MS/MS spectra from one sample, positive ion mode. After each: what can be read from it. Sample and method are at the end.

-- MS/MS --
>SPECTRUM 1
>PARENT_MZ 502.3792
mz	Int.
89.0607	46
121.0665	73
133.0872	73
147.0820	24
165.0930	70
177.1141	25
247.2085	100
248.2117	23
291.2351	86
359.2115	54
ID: Best ion formula, uncertain: C27H52NO7+. A better scan would help confirm this. tR 7.3 min.

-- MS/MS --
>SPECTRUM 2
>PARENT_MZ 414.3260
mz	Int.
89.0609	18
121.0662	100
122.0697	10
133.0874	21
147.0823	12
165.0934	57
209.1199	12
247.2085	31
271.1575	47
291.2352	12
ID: C23H44NO5+; most likely C23H40O5 as [M+NH4]+. No structure assigned. Much of the strong signal is not assigned to this ion. tR 7.3 min.

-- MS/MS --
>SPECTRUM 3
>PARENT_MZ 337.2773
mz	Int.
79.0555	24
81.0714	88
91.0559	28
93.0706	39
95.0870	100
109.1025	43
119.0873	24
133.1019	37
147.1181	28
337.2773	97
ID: Tentatively the lipid MG 18:2 (C21H38O4, [M+H-H2O]+). Estimated probability 0.57. tR 7.7 min.
Peak formulas, by exact mass: m/z 337.2773 C21H37O3+ precursor; m/z 147.1181 C11H15+; m/z 133.1019 C10H13+; m/z 109.1025 C8H13+; m/z 95.0870 C7H11+; m/z 93.0706 C7H9+; m/z 81.0714 C6H9+; m/z 79.0555 C6H7+

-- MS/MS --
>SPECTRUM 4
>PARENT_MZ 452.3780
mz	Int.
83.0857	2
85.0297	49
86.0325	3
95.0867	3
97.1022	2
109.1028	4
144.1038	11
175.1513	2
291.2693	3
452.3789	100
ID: Small ions: 109.1028 C8H13+, 95.0867 C7H11+, 85.0297 C4H5O2+. Formula candidates: C27H50NO4+ (score 0.13, explains 75%). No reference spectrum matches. tR 7.2 min.

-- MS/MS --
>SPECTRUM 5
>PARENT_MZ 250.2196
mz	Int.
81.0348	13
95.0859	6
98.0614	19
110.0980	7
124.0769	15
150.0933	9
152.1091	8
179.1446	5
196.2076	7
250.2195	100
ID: Small ions: 124.0769 C7H10NO+, 110.0980 C7H12N+, 98.0614 C5H8NO+, 81.0348 C5H5O+. No confident formula. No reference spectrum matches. tR 7.1 min.

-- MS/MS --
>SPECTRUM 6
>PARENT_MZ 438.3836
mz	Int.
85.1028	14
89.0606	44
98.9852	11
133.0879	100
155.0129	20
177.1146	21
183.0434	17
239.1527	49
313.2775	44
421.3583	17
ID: Best ion formula, uncertain: C23H52NO6+. A better scan would help confirm this. tR 7.6 min.

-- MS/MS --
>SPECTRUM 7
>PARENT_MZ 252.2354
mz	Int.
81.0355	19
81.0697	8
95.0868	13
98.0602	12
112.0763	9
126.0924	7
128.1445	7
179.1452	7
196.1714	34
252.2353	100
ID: Mass differences fit C4H8 to 196.1714. Small ions: 128.1445 C8H18N+, 126.0924 C7H12NO+, 95.0868 C7H11+. No confident formula. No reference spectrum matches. tR 7.2 min.

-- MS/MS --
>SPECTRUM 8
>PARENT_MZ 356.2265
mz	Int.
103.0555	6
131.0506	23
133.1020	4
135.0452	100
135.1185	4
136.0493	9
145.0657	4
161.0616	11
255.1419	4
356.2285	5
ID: Best ion formula, uncertain: C19H34NO3S+. Estimated probability 0.65. tR 7.0 min.
Peak formulas, by exact mass: m/z 356.2285 C19H34NO3S+ precursor; m/z 135.0452 C8H7O2+; m/z 133.1020 C10H13+; m/z 131.0506 C9H7O+; m/z 103.0555 C8H7+

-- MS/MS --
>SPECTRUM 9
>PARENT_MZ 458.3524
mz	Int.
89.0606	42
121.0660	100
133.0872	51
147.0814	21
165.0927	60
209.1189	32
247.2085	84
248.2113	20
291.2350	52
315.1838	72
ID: Tentatively CCCCCCC(C)(C)c1ccc(OCCOCCOCCOCCOCCO)cc1 or a related isomer (C25H44O6, [M+NH4]+). Estimated probability 0.52. tR 7.2 min.
Structure candidates for C25H44O6 [M+NH4]+, most likely first: CCCCCCC(C)(C)c1ccc(OCCOCCOCCOCCOCCO)cc1, p=0.43; CCCCCCCCCc1ccc(OCCOCCOCCOCCOCCO)cc1, p=0.11; CCCCCC(C)(CC)c1ccc(OCCOCCOCCOCCOCCO)cc1, p=0.04; CCC(C)CCC(CC)c1ccc(OCCOCCOCCOCCOCCO)cc1, p=0.04; none of these, p=0.38
Peak formulas, by exact mass: m/z 209.1189 C12H17O3+; m/z 165.0927 C10H13O2+; m/z 147.0814 C10H11O+; m/z 121.0660 C8H9O+

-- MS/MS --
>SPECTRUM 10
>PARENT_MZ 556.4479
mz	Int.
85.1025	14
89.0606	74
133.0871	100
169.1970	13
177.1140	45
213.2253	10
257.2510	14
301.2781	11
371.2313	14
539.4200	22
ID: Tentatively Octaethylene glycol monododecyl ether, CCCCCCCCCCCCOCCOCCOCCOCCOCCOCCOCCOCCO or a related isomer (C28H58O9, [M+NH4]+). Estimated probability 0.56. tR 7.5 min.
Structure candidates for C28H58O9 [M+NH4]+, most likely first: Octaethylene glycol monododecyl ether, CCCCCCCCCCCCOCCOCCOCCOCCOCCOCCOCCOCCO, p=0.56; none of these, p=0.44
Peak formulas, by exact mass: m/z 539.4200 C28H59O9+ (NH3 lost); m/z 371.2313 C16H35O9+; m/z 177.1140 C8H17O4+; m/z 133.0871 C6H13O3+; m/z 89.0606 C4H9O2+; m/z 85.1025 C6H13+

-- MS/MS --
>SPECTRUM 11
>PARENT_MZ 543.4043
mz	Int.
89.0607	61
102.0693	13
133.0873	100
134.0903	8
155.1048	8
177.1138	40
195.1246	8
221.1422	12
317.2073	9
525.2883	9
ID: Small ions: 89.0607 C4H9O2+. No confident formula. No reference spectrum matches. tR 7.7 min.

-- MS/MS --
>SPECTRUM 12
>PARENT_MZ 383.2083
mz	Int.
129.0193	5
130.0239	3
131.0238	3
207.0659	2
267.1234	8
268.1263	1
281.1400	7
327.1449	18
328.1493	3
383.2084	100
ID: Tentatively Tributyl citrate, CCCCOC(=O)CC(O)(CC(=O)OCCCC)C(=O)OCCCC (C18H32O7, [M+Na]+). This ion alone may not settle the call. Estimated probability 0.63. tR 7.1 min.
Peak formulas, by exact mass: m/z 383.2084 C18H32NaO7+ precursor; m/z 327.1449 C14H24NaO7+ (C4H8 lost); m/z 281.1400 C15H21O5+; m/z 207.0659 C11H11O4+; m/z 129.0193 C5H5O4+

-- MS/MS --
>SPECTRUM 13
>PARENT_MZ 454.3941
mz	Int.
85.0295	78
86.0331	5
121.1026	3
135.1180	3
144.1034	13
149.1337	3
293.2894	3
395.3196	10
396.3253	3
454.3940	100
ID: Tentatively the lipid CAR 20:1 (C27H52NO4, [M]+). Estimated probability 0.61. tR 7.7 min.
Peak formulas, by exact mass: m/z 454.3940 C27H52NO4+ precursor; m/z 395.3196 C24H43O4+ (C3H9N lost); m/z 144.1034 C7H14NO2+; m/z 135.1180 C10H15+; m/z 121.1026 C9H13+; m/z 85.0295 C4H5O2+

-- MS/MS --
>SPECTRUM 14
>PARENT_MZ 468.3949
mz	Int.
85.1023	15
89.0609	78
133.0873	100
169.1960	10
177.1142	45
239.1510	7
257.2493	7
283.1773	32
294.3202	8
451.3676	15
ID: Best ion formula, uncertain: C24H54NO7+. Likely class: Organooxygen compounds. A better scan would help confirm this. Estimated probability 0.71. tR 7.5 min.
Peak formulas, by exact mass: m/z 451.3676 C24H51O7+ (NH3 lost); m/z 283.1773 C12H27O7+; m/z 257.2493 C16H33O2+; m/z 239.1510 C10H23O6+; m/z 169.1960 C12H25+; m/z 85.1023 C6H13+

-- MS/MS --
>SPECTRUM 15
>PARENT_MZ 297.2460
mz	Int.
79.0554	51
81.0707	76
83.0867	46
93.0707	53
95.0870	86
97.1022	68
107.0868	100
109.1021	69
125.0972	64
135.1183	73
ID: Tentatively the lipid FA 18:2;O (C18H32O3, [M+H]+). Estimated probability 0.54. tR 7.2 min.
Peak formulas, by exact mass: m/z 135.1183 C10H15+; m/z 125.0972 C8H13O+; m/z 109.1021 C8H13+; m/z 107.0868 C8H11+; m/z 97.1022 C7H13+; m/z 95.0870 C7H11+; m/z 93.0707 C7H9+; m/z 83.0867 C6H11+; m/z 81.0707 C6H9+; m/z 79.0554 C6H7+

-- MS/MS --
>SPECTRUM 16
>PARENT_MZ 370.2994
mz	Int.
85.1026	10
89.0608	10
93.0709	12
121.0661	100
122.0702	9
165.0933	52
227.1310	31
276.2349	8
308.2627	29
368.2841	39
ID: Small ions: 93.0709 C7H9+, 89.0608 C4H9O2+, 85.1026 C6H13+. No confident formula. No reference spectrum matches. tR 7.3 min.

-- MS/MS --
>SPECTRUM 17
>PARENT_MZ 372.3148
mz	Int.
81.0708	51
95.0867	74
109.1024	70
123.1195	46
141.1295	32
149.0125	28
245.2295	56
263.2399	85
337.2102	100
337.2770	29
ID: Mass differences fit H2O + NH3 to 337.2770. Small ions: 109.1024 C8H13+, 95.0867 C7H11+, 81.0708 C6H9+. No confident formula. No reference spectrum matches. tR 7.8 min.

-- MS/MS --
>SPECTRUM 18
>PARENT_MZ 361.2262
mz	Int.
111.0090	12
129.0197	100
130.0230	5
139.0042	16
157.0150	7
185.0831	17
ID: Likely Tributyl citrate, CCCCOC(=O)CC(O)(CC(=O)OCCCC)C(=O)OCCCC (C18H32O7, [M+H]+). Likely class: Carboxylic acids and derivatives. Estimated probability 0.80. tR 7.1 min.
Structure candidates for C18H32O7 [M+H]+, most likely first: Tributyl citrate, CCCCOC(=O)CC(O)(CC(=O)OCCCC)C(=O)OCCCC, p=0.80; tris(2-methylpropyl) 2-hydroxypropane-1,2,3-tricarboxylate, CC(C)COC(=O)CC(O)(CC(=O)OCC(C)C)C(=O)OCC(C)C, p=0.05; none of these, p=0.15
Peak formulas, by exact mass: m/z 129.0197 C5H5O4+; m/z 111.0090 C5H3O3+

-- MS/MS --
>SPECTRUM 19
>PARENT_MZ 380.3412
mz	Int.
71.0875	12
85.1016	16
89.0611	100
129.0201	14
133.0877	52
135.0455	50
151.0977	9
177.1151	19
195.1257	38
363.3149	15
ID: Mass differences fit NH3 to 363.3149. Small ions: 89.0611 C4H9O2+, 85.1016 C6H13+. No confident formula. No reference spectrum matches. tR 7.5 min.

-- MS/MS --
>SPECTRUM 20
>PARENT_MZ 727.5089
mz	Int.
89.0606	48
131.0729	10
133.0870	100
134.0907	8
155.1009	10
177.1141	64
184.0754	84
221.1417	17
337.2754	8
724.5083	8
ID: Small ions: 89.0606 C4H9O2+. No confident formula. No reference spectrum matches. tR 7.0 min.

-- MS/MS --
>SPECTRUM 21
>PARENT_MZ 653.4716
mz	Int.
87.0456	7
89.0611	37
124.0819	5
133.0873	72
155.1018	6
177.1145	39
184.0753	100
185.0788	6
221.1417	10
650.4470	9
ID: Small ions: 89.0611 C4H9O2+, 87.0456 C4H7O2+. No confident formula. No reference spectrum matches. tR 7.6 min.

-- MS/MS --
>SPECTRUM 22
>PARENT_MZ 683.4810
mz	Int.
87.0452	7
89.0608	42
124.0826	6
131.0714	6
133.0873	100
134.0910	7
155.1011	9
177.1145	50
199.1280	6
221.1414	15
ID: Small ions: 89.0608 C4H9O2+, 87.0452 C4H7O2+. No confident formula. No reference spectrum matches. tR 7.0 min.

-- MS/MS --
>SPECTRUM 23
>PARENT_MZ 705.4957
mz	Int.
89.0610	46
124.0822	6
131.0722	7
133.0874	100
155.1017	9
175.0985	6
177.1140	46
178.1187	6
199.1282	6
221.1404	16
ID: Small ions: 89.0610 C4H9O2+. No confident formula. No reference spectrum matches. tR 7.0 min.

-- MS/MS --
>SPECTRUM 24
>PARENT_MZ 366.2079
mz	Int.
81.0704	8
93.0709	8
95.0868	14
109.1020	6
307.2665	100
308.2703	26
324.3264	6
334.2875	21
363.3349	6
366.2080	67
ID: Best ion formula, uncertain: C21H29NNaO3+. This ion alone may not settle the call. Much of the strong signal is not assigned to this ion. tR 7.0 min.

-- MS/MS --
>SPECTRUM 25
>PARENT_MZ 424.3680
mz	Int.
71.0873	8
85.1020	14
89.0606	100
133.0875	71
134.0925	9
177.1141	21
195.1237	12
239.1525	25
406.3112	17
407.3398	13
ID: [M+NH4]+ of C22H46O6; probably Laureth-5, CCCCCCCCCCCCOCCOCCOCCOCCOCCO or a near isomer. Estimated probability 0.79. tR 7.5 min.
Structure candidates for C22H46O6 [M+NH4]+, most likely first: Laureth-5, CCCCCCCCCCCCOCCOCCOCCOCCOCCO, p=0.79; none of these, p=0.21
Peak formulas, by exact mass: m/z 407.3398 C22H47O6+ (NH3 lost); m/z 195.1237 C8H19O5+; m/z 85.1020 C6H13+

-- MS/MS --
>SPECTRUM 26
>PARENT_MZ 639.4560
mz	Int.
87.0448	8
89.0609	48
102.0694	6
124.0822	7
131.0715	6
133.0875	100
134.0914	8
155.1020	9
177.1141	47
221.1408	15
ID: Small ions: 89.0609 C4H9O2+, 87.0448 C4H7O2+. No confident formula. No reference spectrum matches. tR 7.0 min.

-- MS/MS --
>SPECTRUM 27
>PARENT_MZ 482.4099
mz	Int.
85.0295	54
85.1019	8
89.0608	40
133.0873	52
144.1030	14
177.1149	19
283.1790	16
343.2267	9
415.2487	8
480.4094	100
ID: C25H56NO7+; most likely C25H52O7 as [M+NH4]+. No structure assigned. A better scan would help confirm this. Estimated probability 0.77. tR 7.8 min.
Structure candidates for C25H52O7 [M+NH4]+, most likely first: CCCCCCCCCCCCCOCCOCCOCCOCCOCCOCCO, p=0.22; CCCCCCCCCCCC(C)OCCOCCOCCOCCOCCOCCO (in silico), p=0.06; none of these, p=0.72
Peak formulas, by exact mass: m/z 85.1019 C6H13+; m/z 85.0295 C4H5O2+

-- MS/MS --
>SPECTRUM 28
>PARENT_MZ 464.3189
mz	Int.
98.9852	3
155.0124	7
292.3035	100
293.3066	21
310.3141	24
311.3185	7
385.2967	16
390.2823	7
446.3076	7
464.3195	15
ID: Composition C23H47NO6P+; not identified further. tR 6.9 min.

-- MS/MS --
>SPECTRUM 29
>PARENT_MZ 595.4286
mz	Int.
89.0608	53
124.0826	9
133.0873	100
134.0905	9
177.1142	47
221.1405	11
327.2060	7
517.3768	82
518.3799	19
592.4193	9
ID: Small ions: 89.0608 C4H9O2+. No confident formula. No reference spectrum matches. tR 7.1 min.

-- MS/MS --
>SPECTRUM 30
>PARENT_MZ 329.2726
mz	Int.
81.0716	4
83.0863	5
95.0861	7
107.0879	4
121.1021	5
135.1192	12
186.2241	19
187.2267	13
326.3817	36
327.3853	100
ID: Small ions: 95.0861 C7H11+, 83.0863 C6H11+. No confident formula. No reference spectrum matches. tR 7.5 min.

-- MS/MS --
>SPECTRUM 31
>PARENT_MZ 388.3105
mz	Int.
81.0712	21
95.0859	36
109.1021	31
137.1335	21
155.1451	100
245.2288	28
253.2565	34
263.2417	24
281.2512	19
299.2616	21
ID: Small ions: 137.1335 C10H17+, 109.1021 C8H13+, 95.0859 C7H11+, 81.0712 C6H9+. No confident formula. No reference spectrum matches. tR 7.8 min.

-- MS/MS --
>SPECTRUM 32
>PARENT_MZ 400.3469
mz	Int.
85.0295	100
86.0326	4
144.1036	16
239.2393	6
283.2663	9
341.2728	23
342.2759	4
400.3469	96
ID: Mass differences fit C3H9N to 341.2728. Small ions: 85.0295 C4H5O2+. No confident formula. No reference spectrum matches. tR 6.9 min.

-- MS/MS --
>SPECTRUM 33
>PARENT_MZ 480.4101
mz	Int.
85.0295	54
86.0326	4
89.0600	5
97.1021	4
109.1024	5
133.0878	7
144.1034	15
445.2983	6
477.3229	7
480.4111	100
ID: Small ions: 144.1034 C7H14NO2+, 109.1024 C8H13+, 97.1021 C7H13+, 89.0600 C4H9O2+, 85.0295 C4H5O2+. No confident formula. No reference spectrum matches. tR 7.8 min.

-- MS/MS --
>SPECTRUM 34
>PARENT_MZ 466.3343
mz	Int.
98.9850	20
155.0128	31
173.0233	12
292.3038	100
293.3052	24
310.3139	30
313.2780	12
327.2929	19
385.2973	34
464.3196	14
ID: No confident formula. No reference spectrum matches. tR 6.9 min.

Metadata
Source given for the study: food metagenome
MS platform: maXis
Preparation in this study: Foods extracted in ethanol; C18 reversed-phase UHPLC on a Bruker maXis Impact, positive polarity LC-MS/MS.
Sample: extract: ethanol; method: C18 RP-UHPLC, positive mode, maXis Impact; material: food; dose: 1x dilution
Study: FOOD Project - Plate 1
MassIVE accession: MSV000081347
